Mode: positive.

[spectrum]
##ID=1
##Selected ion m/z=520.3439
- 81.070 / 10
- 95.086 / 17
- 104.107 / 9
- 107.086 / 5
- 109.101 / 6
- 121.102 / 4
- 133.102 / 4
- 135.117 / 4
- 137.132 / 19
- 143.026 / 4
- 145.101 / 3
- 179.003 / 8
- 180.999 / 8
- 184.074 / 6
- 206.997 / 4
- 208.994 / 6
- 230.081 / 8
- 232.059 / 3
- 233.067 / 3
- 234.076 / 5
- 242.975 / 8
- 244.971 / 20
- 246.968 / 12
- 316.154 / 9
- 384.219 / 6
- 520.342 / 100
Fragments with one fitting formula: 145.101 C11H13+, 133.102 C10H13+, 109.101 C8H13+, 107.086 C8H11+, 104.107 C5H14NO+, 95.086 C7H11+, 81.070 C6H9+. Commonly read as 104.107 (choline), though other structures fit. Formula: undetermined. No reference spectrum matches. RT 783 s.

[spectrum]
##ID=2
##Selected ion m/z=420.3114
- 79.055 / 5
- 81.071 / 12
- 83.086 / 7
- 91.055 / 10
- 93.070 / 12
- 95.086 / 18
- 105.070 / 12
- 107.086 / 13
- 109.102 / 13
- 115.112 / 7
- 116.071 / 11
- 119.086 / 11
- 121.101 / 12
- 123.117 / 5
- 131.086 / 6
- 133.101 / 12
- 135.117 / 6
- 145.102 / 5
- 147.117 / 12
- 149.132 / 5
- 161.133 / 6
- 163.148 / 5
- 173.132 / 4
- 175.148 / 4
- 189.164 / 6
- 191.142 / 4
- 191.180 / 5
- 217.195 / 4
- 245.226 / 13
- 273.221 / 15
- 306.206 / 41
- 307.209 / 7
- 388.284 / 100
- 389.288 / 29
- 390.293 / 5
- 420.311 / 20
C25H42NO4+; most likely C25H41NO4 as [M+H]+. No structure assigned. Estimated probability 0.76. RT 784 s.
Peaks:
79.055 C6H7+
81.071 C6H9+
83.086 C6H11+
91.055 C7H7+
93.070 C7H9+
95.086 C7H11+
105.070 C8H9+
107.086 C8H11+
109.102 C8H13+
115.112 C7H15O+
116.071 C5H10NO2+
119.086 C9H11+
131.086 C10H11+
133.101 C10H13+
145.102 C11H13+
147.117 C11H15+
149.132 C11H17+
161.133 C12H17+
163.148 C12H19+
175.148 C13H19+
189.164 C14H21+
191.180 C14H23+
217.195 C16H25+
245.226 C18H29+ (C7H13NO4 lost)
273.221 C19H29O+ (C6H13NO3 lost)
306.206 C18H28NO3+ (C7H14O lost)
388.284 C24H38NO3+ (CH4O lost)
420.311 C25H42NO4+ (precursor)

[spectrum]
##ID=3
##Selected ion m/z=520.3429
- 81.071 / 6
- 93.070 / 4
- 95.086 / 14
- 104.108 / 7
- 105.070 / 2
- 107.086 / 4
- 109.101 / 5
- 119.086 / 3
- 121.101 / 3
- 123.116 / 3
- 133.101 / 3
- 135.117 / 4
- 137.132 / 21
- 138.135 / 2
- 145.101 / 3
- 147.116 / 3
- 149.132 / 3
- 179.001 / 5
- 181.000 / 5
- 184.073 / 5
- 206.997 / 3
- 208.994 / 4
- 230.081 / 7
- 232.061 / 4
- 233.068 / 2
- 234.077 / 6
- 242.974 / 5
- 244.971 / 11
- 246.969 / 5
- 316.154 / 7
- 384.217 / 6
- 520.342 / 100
Fragments with one fitting formula: 147.116 C11H15+, 145.101 C11H13+, 133.101 C10H13+, 119.086 C9H11+, 109.101 C8H13+, 107.086 C8H11+, 105.070 C8H9+, 104.108 C5H14NO+, 95.086 C7H11+, 93.070 C7H9+, 81.071 C6H9+. Commonly read as 104.108 (choline), though other structures fit. Formula: undetermined. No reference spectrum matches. RT 784 s.

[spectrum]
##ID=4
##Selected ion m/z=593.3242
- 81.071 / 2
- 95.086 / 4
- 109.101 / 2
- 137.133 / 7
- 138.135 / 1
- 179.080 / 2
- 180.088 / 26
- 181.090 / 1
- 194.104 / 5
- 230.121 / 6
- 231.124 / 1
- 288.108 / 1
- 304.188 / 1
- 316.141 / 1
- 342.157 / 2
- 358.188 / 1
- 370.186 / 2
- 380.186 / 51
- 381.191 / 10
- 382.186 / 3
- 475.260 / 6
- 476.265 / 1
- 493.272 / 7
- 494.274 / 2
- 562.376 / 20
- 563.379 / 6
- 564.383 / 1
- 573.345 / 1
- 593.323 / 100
Fragments with one fitting formula: 95.086 C7H11+. Formula: undetermined. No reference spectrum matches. RT 784 s.

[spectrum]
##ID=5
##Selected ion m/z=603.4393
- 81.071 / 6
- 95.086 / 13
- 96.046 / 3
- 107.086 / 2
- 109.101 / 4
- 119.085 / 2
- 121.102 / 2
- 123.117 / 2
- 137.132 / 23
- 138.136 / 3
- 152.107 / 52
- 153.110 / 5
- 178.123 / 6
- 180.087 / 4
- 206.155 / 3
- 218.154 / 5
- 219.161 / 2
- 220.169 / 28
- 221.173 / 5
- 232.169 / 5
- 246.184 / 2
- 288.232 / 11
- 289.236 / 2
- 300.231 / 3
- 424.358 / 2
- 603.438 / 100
Fragments with one fitting formula: 109.101 C8H13+, 95.086 C7H11+, 81.071 C6H9+. Formula: undetermined. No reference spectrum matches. RT 784 s.

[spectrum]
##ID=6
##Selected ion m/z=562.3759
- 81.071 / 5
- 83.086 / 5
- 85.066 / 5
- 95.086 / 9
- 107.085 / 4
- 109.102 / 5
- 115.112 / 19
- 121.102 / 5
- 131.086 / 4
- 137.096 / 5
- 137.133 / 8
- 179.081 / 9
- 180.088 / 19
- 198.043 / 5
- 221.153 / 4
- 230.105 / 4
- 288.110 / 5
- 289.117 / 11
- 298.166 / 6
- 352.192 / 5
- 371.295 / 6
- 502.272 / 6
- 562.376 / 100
Fragments with one fitting formula: 131.086 C10H11+, 109.102 C8H13+, 107.085 C8H11+, 95.086 C7H11+, 85.066 C5H9O+, 83.086 C6H11+, 81.071 C6H9+. Formula: undetermined. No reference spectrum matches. RT 784 s.

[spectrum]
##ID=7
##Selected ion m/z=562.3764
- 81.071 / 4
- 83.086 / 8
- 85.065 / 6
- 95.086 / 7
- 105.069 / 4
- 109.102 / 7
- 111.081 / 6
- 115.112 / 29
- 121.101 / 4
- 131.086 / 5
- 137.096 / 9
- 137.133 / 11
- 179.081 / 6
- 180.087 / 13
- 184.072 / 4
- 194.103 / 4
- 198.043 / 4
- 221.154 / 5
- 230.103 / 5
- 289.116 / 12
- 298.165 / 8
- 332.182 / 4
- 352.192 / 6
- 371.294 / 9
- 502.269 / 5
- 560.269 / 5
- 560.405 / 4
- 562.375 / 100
Fragments with one fitting formula: 131.086 C10H11+, 109.102 C8H13+, 105.069 C8H9+, 95.086 C7H11+, 85.065 C5H9O+, 83.086 C6H11+, 81.071 C6H9+. Formula candidates: C32H52NO7+, score 0.13. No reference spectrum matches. RT 786 s.

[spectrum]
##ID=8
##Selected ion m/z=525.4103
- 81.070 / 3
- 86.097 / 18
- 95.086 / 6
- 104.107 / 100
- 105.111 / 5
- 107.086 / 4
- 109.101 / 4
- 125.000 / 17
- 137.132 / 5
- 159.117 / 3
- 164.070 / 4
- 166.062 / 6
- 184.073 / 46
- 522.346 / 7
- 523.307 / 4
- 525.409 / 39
Tentatively the lipid LPC O-19:0 (C27H58NO6P, [M+H]+). The selected precursor is its M+1 isotope peak. Estimated probability 0.51. RT 786 s.

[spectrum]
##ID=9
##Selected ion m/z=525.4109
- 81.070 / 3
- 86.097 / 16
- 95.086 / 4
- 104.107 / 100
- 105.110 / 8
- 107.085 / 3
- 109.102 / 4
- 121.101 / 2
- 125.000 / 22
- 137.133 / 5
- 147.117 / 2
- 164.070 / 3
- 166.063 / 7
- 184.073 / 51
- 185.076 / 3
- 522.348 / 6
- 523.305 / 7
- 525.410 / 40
Tentatively the lipid LPC O-19:0 (C27H58NO6P, [M+H]+). The selected precursor is its M+1 isotope peak. Estimated probability 0.52. RT 787 s.

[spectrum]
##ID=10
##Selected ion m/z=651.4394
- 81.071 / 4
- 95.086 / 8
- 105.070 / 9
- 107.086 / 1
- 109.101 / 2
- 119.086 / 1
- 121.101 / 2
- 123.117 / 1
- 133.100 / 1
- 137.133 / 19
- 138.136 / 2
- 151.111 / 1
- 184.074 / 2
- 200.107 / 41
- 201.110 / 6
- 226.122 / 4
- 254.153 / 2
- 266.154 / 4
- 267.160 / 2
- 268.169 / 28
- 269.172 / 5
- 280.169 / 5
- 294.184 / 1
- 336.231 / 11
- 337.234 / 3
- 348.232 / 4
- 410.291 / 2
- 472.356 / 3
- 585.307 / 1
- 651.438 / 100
Fragments with one fitting formula: 109.101 C8H13+, 105.070 C8H9+, 95.086 C7H11+, 81.071 C6H9+. Formula: undetermined. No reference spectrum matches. RT 790 s.

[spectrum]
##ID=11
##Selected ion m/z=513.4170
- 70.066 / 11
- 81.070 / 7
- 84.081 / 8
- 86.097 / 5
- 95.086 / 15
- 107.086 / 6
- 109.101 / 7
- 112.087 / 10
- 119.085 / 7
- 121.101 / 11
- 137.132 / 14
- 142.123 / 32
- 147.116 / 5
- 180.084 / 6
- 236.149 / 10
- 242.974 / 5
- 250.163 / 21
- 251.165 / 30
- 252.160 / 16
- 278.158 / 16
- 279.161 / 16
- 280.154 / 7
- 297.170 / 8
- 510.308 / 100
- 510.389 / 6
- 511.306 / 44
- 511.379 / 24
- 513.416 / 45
Fragments with one fitting formula: 119.085 C9H11+, 109.101 C8H13+, 107.086 C8H11+, 95.086 C7H11+, 86.097 C5H12N+, 84.081 C5H10N+, 81.070 C6H9+, 70.066 C4H8N+. Formula: undetermined. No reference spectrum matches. RT 791 s.

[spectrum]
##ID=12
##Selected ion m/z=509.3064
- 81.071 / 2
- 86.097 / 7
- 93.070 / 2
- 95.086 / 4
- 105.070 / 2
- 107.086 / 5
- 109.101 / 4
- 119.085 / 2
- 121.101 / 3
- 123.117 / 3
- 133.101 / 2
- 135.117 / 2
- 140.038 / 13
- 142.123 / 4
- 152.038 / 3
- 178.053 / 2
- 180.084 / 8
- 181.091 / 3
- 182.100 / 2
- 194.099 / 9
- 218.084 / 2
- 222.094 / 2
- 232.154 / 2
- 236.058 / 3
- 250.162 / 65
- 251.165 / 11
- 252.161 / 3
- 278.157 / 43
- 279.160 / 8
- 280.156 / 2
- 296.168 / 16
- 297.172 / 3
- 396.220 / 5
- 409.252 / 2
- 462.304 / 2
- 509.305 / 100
Fragments with one fitting formula: 109.101 C8H13+, 107.086 C8H11+, 95.086 C7H11+, 86.097 C5H12N+. Formula: undetermined. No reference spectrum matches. RT 792 s.

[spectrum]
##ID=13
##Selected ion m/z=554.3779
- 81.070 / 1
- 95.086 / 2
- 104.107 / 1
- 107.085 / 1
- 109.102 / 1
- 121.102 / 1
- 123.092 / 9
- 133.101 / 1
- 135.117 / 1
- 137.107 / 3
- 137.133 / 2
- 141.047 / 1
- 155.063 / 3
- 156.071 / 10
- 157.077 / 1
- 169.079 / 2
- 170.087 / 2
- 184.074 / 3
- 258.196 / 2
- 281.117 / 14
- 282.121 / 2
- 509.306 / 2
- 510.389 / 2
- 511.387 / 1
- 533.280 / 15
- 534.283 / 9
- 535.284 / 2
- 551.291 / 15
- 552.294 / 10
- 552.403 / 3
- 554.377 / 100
Losses from the precursor: CO2 to 510.389. Fragments with one fitting formula: 137.107 C8H13N2+, 133.101 C10H13+, 123.092 C7H11N2+, 109.102 C8H13+, 107.085 C8H11+, 104.107 C5H14NO+, 95.086 C7H11+, 81.070 C6H9+. Formula: undetermined. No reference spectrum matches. RT 793 s.

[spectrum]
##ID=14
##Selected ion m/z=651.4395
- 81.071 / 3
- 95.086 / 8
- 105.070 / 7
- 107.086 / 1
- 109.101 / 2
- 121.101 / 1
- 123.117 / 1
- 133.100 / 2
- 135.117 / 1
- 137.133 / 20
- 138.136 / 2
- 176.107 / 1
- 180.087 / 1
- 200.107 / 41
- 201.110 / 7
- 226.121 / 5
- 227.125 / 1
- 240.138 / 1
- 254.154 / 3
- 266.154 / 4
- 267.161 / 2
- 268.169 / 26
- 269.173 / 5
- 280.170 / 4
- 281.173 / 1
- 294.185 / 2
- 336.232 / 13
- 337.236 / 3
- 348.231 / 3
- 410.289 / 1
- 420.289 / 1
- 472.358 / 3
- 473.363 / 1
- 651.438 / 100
Fragments with one fitting formula: 109.101 C8H13+, 105.070 C8H9+, 95.086 C7H11+, 81.071 C6H9+. Formula: undetermined. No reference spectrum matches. RT 793 s.

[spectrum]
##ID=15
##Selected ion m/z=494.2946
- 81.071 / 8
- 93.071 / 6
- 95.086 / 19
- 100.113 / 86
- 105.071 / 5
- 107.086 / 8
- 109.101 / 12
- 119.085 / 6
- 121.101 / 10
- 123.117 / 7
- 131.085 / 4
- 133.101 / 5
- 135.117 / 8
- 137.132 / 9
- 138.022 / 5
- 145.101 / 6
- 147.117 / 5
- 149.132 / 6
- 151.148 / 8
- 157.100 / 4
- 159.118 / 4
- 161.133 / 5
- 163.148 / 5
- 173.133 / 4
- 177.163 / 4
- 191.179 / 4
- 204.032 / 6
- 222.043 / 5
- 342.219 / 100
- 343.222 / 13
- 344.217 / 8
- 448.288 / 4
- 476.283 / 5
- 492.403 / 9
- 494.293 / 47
Fragments with one fitting formula: 151.148 C11H19+, 149.132 C11H17+, 145.101 C11H13+, 133.101 C10H13+, 119.085 C9H11+, 109.101 C8H13+, 107.086 C8H11+, 100.113 C6H14N+, 95.086 C7H11+, 93.071 C7H9+, 81.071 C6H9+. Formula: undetermined. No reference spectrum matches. RT 793 s.

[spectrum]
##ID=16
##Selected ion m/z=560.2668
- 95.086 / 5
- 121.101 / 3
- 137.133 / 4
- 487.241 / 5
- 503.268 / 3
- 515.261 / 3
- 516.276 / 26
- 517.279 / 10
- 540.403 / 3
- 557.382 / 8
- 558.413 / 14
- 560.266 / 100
Losses from the precursor: CO2 to 516.276. Fragments with one fitting formula: 95.086 C7H11+. Formula: undetermined. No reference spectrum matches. RT 793 s.

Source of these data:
Sample origin: Tethya (sponge)
Study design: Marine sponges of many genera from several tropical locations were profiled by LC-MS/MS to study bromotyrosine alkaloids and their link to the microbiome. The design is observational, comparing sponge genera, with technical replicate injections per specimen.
Sample metadata: setting: Solomon Islands; material: frozen sponge tissue; extract: dichloromethane-methanol (1:1); method: C18 reversed phase, positive ESI, Bruker ImpactII Qq-TOF
Study: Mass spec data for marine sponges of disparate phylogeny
Keywords: Marine sponge, Natural products
Accession: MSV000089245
